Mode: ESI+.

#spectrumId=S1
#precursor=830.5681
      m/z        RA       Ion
  146.982       100 C2H5NaO4P+
  647.503        89
  184.073        43
  648.500        42
  771.497        34 C43H73NaO8P+ (loss of C3H9N)
  830.564        29 precursor
  625.518        21
  772.495        17
  645.493        14
  623.497        12
  646.491        11
  626.517        10 C40H68NO4+
  649.518        10
  769.468         9
-> C46H82NNaO8P+; most likely C46H82NO8P as [M+Na]+. No structure assigned. Likely class: Glycerophospholipids. (p = 0.73). It comes off at 600 s.

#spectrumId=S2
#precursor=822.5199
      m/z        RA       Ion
  146.981       100
  754.537        64
  695.459        51
  184.072        48
  571.470        47 C37H63O4+
  755.545        32
  549.488        31 C35H65O4+
  550.492        19 C31H69NO4P+
  572.459        18
  696.460        15
  641.511        15
  756.552        12
  642.523        11
  765.508         9 C43H74O9P+ (loss of C2H3NO)
-> Best ion formula, uncertain: C45H77NO10P+. A better scan would help confirm this. (p = 0.73). It comes off at 613 s.

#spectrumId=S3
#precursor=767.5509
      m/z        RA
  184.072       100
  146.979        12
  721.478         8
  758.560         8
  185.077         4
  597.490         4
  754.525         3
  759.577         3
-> A weak lead: SM 36:2;O2, C41H81N2O6P, [M+K]+. (p = 0.53). It comes off at 651 s.

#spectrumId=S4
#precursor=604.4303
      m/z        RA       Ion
  604.435       100 precursor
  298.176        25 C12H29NO5P+
  276.195        22 C17H26NO2+
  184.070         8
  602.437         6
  299.178         4
  299.105         4
  587.538         3
  121.051         3
  602.369         3
  339.266         3 C17H40O4P+
  544.175         3
  314.255         3
  601.521         2
-> A weak lead: PC O-24:2, C32H62NO7P, [M+H]+. (p = 0.64). It comes off at 514 s.

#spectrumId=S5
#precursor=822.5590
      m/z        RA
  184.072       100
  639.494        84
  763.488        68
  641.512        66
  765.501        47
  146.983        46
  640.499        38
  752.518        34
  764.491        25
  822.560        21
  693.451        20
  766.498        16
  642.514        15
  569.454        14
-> Losses from the precursor: C4H8 to 766.498, C3H9N to 763.488. It comes off at 548 s.

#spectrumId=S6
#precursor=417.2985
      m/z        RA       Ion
  165.091       100 C10H13O2+
  114.066        64
  184.072        25
  191.105        19 C12H15O2+
  177.089        18 C11H13O2+
  205.119        18
  203.105        15 C13H15O2+
  166.093        10
  149.096         8 C10H13O+
  133.101         5 C10H13+
  137.098         5
  201.126         5 C14H17O+
  217.121         5 C14H17O2+
  175.108         5
-> C26H41O4+; most likely C26H40O4 as [M+H]+. No structure assigned. (p = 0.73). It comes off at 399 s.

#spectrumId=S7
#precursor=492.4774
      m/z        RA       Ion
  236.236       100 C16H30N+
  264.265        32
  237.242        16
  224.237        13 C15H30N+
  254.248        11 C16H32NO+
  265.272         6
  265.248         5
  252.274         4
  282.277         4
  255.244         3
-> A weak lead: Cer 32:1;O2, C32H63NO3, [M+H-H2O]+. Another ion of the same compound would help confirm this. (p = 0.55). It comes off at 539 s.

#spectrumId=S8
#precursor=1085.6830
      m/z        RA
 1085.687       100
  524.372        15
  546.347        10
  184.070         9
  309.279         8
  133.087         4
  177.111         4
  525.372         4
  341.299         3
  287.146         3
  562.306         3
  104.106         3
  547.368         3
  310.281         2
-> Best ion formula, uncertain: C52H108KN2O14P2+. Another ion of the same compound would help confirm this. It comes off at 390 s.

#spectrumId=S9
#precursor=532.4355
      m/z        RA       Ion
  276.193       100 C17H26NO2+
  121.067        32
  191.142        27 C13H19O+
  294.204        26 C17H28NO3+
  277.200        18
  135.079        15 C9H11O+
  149.096        13 C10H13O+
  208.172        12
  262.259        11
  530.445         9
  236.239         7
  278.203         7
  500.474         7
  200.953         6
-> C33H58NO4+; most likely C33H57NO4 as [M+H]+. No structure assigned. (p = 0.90). It comes off at 522 s.

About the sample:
Source given for the study: animalia
MS platform: maXis
Preparation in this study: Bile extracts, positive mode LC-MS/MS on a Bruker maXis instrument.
Material: bile
Method: positive mode LC-MS/MS, maXis
Data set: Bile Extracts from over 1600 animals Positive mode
